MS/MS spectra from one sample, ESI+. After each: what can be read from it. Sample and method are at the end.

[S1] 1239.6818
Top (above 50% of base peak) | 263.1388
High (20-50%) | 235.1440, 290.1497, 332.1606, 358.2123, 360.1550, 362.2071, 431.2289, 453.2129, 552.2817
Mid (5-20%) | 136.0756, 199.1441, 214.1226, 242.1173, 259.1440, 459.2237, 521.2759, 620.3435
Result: Ion formula probably C68H91N10O12+. This ion alone may not settle the call. (p = 0.71). Elutes at 2681 s.
Peak formulas, by exact mass: 332.1606 C17H22N3O4+; 259.1440 C15H19N2O2+; 235.1440 C13H19N2O2+; 214.1226 C14H16NO+; 199.1441 C10H19N2O2+; 136.0756 C8H10NO+

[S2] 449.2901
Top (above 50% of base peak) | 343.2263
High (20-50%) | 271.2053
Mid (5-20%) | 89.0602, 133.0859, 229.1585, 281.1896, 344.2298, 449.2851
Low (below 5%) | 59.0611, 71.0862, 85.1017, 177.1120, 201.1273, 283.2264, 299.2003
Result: C26H41O6+; most likely C26H40O6 as [M+H]+. No structure assigned. Elutes at 2682 s.

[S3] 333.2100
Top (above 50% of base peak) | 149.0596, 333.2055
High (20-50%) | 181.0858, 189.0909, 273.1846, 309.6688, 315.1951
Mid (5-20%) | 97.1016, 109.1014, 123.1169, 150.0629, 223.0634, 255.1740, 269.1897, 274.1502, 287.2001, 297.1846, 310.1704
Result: Fragments with one fitting formula: 123.1169 C9H15+, 109.1014 C8H13+, 97.1016 C7H13+. Elutes at 2684 s.

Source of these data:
Organism or sample type: Aspergillus nidulans
MS platform: Q Exactive
Preparation in this study: Organic solvent extracts of fungal cultures analysed by LC-MS/MS on a Q Exactive.
Extract: organic solvent extract
Genotype: wild type
Strain: FGSC A4
Dataset: Effect of HDAC inhibition on metabolome of Aspergillus nidulans and discovery of many aspercryptins
